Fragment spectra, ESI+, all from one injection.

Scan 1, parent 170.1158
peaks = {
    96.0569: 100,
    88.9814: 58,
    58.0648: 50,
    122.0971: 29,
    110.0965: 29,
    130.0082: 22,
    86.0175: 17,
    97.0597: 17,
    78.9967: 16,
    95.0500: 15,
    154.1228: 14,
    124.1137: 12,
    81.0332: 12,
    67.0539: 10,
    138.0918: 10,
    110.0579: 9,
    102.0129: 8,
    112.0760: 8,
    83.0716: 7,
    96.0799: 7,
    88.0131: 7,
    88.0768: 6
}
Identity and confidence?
Best ion formula, uncertain: C9H16NO2+. Estimated probability 0.79. tR 5.3 min.
Peak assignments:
58.0648 C3H8N+ loss of C6H8O2
67.0539 C5H7+ loss of C4H9NO2
81.0332 C5H5O+ loss of C4H11NO
95.0500 C6H7O+ loss of C3H9NO
96.0799 C6H10N+ loss of C3H6O2
110.0965 C7H12N+ loss of C2H4O2
112.0760 C6H10NO+ loss of C3H6O
122.0971 C8H12N+ loss of CH4O2
138.0918 C8H12NO+ loss of CH4O

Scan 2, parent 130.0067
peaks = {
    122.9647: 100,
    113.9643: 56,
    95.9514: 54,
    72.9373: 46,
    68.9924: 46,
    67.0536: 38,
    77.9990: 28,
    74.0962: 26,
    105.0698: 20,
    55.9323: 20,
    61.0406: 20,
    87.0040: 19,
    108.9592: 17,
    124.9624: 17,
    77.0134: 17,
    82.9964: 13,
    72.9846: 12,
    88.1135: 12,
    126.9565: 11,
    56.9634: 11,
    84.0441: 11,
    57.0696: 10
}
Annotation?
Reads as iron adduct ion (FeC4H10O+). A better scan would help confirm this. Estimated probability 0.95. tR 4.9 min.

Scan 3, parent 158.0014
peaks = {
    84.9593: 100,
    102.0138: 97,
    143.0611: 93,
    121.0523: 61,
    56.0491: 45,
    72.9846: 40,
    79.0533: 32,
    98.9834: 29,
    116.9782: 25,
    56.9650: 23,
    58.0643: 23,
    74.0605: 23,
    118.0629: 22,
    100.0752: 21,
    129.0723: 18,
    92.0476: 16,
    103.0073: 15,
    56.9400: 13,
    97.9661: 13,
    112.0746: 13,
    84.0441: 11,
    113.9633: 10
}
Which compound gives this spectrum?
No confident match or formula. tR 5.1 min.

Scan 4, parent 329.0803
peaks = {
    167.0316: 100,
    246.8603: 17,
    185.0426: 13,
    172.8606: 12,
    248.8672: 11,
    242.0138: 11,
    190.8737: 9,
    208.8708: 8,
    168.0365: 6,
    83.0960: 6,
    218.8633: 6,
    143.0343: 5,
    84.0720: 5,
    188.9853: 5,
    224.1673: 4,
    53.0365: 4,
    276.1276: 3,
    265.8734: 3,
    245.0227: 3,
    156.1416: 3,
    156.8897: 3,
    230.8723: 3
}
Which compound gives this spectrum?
Best ion formula, uncertain: C12H18NaO9+. A better scan would help confirm this. Estimated probability 0.56. tR 4.8 min.
Peak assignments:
143.0343 C6H7O4+ loss of C6H11NaO5
167.0316 C6H8NaO4+ loss of C6H10O5
185.0426 C6H10NaO5+ loss of C6H8O4

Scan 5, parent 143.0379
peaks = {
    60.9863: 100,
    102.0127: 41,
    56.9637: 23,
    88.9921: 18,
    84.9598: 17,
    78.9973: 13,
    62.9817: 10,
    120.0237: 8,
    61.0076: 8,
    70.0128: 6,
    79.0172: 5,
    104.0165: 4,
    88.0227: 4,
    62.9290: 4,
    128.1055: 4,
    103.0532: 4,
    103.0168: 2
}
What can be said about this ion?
Candidate ion formulas, none certain: C4H7N4S+ (score 0.12, explains 37%). tR 4.9 min.

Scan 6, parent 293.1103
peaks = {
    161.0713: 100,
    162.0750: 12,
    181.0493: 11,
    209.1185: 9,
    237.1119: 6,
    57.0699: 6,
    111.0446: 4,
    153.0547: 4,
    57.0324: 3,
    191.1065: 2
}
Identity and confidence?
Ion C14H17N2O5+, likely [M+H]+ of C14H16N2O5; structure open. Estimated probability 0.75. tR 5.2 min.
Peak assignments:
57.0699 C4H9+
111.0446 C6H7O2+ loss of C8H10N2O3
161.0713 C9H9N2O+ loss of C5H8O4
181.0493 C9H9O4+ loss of C5H8N2O
237.1119 C13H17O4+ loss of CN2O

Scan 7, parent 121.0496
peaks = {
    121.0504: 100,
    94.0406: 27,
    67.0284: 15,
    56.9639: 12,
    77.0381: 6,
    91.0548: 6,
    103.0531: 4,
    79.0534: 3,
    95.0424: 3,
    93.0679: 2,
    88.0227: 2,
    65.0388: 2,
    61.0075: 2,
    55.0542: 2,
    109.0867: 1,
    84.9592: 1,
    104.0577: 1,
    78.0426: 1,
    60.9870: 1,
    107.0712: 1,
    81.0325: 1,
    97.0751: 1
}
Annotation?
Ion C5H5N4+, likely [M+H]+ of C5H4N4; structure open. A better scan would help confirm this. Estimated probability 0.91. tR 5.3 min.
Peak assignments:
67.0284 C3H3N2+ loss of C2H2N2
94.0406 C4H4N3+ loss of HCN
121.0504 precursor
Chance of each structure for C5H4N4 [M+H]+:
Purine, c1ncc2nc[nH]c2n1: 0.32
1H-pyrrolo[2,3-d]imidazol-5-imine, N=C1C=c2[nH]cnc2=N1: 0.04
none of these: 0.64

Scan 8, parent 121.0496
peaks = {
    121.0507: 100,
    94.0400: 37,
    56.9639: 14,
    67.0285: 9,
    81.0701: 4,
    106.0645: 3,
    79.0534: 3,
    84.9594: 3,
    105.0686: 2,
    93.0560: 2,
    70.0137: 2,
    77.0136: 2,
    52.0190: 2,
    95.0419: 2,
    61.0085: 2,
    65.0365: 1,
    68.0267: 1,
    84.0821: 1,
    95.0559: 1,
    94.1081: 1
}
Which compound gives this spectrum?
Ion C5H5N4+, likely [M+H]+ of C5H4N4; structure open. This spectrum alone may not be enough to confirm it. Estimated probability 0.70. tR 4.7 min.
Peak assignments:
52.0190 C3H2N+ loss of C2H3N3
67.0285 C3H3N2+ loss of C2H2N2
77.0136 C4HN2+ loss of CH4N2
94.0400 C4H4N3+ loss of HCN
121.0507 precursor
Chance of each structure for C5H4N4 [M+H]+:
Purine, c1ncc2nc[nH]c2n1: 0.51
none of these: 0.49

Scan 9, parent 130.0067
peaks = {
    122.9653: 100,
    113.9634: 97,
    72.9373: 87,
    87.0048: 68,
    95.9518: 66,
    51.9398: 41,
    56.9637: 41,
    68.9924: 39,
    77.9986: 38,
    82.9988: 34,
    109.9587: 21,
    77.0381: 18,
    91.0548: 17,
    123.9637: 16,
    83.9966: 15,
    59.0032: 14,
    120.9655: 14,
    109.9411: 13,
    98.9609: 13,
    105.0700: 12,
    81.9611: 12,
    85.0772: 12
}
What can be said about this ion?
Reads as iron adduct ion (FeC4H10O+). Estimated probability 0.97. tR 5.5 min.

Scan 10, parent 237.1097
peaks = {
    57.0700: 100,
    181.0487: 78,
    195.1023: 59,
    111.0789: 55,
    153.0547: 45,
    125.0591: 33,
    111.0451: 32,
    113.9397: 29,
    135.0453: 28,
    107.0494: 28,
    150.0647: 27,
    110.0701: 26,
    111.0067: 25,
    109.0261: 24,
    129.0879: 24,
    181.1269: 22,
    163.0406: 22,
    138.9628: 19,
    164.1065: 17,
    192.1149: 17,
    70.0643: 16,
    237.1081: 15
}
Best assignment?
Losses from the precursor: C2H2O to 195.1023, C4H8 to 181.0487. Low-mass fragments fit 57.0700 C4H9+. tR 5.6 min.

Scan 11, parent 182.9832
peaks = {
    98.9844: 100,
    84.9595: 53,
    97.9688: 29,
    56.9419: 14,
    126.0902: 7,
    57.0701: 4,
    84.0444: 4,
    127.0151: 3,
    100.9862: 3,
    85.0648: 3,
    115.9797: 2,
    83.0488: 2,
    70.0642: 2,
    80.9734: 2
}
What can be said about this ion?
Reads as inorganic or metal-containing ion. Estimated probability 0.80. tR 5.4 min.

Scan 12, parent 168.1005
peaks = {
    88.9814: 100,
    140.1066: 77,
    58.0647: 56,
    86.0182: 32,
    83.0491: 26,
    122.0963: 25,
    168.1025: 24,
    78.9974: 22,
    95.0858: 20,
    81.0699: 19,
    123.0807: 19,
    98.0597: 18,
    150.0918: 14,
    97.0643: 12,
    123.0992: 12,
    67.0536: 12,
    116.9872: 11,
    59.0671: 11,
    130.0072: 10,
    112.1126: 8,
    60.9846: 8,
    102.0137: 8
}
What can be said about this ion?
Ion C9H14NO2+, likely [M+H]+ of C9H13NO2; structure open. Estimated probability 0.84. tR 5.0 min.
Peak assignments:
58.0647 C3H8N+ loss of C6H6O2
67.0536 C5H7+ loss of C4H7NO2
81.0699 C6H9+ loss of C3H5NO2
83.0491 C5H7O+ loss of C4H7NO
95.0858 C7H11+ loss of C2H3NO2
97.0643 C6H9O+ loss of C3H5NO
98.0597 C5H8NO+ loss of C4H6O
112.1126 C7H14N+ loss of C2O2
122.0963 C8H12N+ loss of CH2O2
123.0807 C8H11O+ loss of CH3NO
140.1066 C8H14NO+ loss of CO
150.0918 C9H12NO+ loss of H2O
168.1025 precursor

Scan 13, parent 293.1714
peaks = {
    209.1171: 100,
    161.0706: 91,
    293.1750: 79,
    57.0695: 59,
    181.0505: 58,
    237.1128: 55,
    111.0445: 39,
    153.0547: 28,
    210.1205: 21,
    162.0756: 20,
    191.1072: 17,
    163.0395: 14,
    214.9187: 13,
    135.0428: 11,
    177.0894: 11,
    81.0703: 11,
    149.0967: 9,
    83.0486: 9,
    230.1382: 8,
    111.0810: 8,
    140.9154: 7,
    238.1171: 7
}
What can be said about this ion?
Low-mass fragments fit 111.0810 C7H11O+, 111.0445 C6H7O2+, 81.0703 C6H9+, 57.0695 C4H9+. tR 5.3 min.

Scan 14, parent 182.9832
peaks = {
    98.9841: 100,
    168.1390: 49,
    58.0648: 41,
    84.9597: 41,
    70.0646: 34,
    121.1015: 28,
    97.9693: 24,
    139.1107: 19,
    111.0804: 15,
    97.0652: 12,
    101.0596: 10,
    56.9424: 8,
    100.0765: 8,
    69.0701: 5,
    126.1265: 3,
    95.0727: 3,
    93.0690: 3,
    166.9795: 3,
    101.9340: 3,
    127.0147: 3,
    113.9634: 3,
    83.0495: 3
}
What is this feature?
Reads as inorganic or metal-containing ion. A better scan would help confirm this. Estimated probability 0.78. tR 4.8 min.

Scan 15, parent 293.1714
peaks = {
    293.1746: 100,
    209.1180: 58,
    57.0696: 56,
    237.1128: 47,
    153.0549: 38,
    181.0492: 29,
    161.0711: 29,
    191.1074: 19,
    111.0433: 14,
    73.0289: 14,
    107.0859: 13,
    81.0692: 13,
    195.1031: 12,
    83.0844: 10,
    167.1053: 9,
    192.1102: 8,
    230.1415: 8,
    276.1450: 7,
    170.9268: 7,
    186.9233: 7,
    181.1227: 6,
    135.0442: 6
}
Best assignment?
Low-mass fragments fit 107.0859 C8H11+, 81.0692 C6H9+, 73.0289 C3H5O2+, 57.0696 C4H9+. Candidate ion formulas, none certain: C17H25O4+ (score 0.45, explains 66%). tR 5.0 min.

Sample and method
Species: Streptomyces sp.
Study design: An endophytic Streptomyces strain from Citrus was cultured in two media and analysed by LC-MS for molecular networking. Culture broth (Meio) and mycelium (Micelio) extracts, some with XAD resin, were compared.
Medium: GYM
Material: mycelium
Strain: CBMAI 2043
Project: Endophytic Streptomyces sp. CBMAI 2043
